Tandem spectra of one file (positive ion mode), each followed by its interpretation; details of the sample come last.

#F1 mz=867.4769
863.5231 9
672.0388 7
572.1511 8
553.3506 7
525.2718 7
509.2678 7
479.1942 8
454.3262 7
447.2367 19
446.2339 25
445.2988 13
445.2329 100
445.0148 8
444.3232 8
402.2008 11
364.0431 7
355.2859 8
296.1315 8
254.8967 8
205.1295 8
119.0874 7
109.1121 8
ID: Tentative composition C40H78NaO14P2+. Another ion of the same compound would help confirm this. Estimated probability 0.60. Retention 478 s.
Peaks:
355.2859 C21H39O4+

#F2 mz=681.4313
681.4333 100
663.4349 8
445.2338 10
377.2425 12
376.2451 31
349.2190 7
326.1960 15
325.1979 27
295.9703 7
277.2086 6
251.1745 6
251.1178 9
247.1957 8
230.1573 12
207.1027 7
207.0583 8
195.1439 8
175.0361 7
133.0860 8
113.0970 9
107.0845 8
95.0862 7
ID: By mass alone: 113.0970 C7H13O+, 95.0862 C7H11+. Retention 476 s.

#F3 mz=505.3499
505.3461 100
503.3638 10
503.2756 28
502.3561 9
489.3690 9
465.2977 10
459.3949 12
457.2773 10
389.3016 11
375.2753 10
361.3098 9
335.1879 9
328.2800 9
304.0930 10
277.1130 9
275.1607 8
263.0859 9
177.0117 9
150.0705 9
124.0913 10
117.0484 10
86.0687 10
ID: Unknown. Retention 575 s.

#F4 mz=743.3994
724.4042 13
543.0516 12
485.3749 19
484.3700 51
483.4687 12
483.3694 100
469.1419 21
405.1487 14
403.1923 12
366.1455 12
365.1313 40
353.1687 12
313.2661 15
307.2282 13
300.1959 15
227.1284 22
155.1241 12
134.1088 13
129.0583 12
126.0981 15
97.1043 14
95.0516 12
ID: No confident match or formula. Retention 435 s.

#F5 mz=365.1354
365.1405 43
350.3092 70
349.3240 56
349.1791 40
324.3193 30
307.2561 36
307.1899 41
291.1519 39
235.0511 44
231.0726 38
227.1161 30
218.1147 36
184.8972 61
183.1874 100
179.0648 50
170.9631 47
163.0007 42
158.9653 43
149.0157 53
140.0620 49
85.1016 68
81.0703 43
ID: By mass alone: 85.1016 C6H13+, 81.0703 C6H9+. Retention 735 s.

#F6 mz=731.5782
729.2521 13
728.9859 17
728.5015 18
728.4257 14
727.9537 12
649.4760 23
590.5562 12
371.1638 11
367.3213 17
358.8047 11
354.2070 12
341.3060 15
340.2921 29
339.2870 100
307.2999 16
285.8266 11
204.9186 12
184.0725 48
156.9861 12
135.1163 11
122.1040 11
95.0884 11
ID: Tentative composition C41H81NO7P+. The selected precursor is its M+1 isotope peak. Retention 572 s.

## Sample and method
Sample origin: Mus musculus
Acquired on: maXis
Sex: female
Health: healthy
Method: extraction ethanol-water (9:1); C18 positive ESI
Extract: ethanol-water (9:1)
Genotype: specific pathogen free
Title: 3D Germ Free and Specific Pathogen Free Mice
